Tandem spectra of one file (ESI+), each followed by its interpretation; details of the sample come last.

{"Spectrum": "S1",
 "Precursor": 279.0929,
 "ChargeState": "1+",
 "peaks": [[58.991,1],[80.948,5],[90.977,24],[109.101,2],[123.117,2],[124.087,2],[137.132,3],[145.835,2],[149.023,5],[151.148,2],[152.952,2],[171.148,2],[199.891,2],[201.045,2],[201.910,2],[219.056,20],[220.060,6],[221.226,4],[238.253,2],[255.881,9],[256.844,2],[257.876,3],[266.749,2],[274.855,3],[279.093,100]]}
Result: Composition C18H16OP+; not identified further. Retention time: 8.3 min.

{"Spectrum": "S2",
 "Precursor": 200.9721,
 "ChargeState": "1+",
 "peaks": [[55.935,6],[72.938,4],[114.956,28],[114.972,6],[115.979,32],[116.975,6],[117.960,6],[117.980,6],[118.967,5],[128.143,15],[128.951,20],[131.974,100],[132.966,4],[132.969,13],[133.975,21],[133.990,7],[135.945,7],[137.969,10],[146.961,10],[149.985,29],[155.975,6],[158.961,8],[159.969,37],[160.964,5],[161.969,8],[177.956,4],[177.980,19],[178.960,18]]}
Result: Likely inorganic or metal-containing ion. Confidence 0.80. Retention time: 8.3 min.

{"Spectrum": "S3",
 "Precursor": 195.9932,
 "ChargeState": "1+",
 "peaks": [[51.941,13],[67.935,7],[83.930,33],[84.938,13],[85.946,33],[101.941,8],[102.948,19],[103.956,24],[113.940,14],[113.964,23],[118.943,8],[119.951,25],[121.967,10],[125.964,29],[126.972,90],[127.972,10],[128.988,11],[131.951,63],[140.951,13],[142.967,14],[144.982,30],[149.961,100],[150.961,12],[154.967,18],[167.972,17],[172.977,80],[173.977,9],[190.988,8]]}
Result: Likely inorganic or metal-containing ion. Confidence 0.80. Retention time: 8.3 min.

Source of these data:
Organism: Homo sapiens
Instrument: Q Exactive
Material: blood plasma
Data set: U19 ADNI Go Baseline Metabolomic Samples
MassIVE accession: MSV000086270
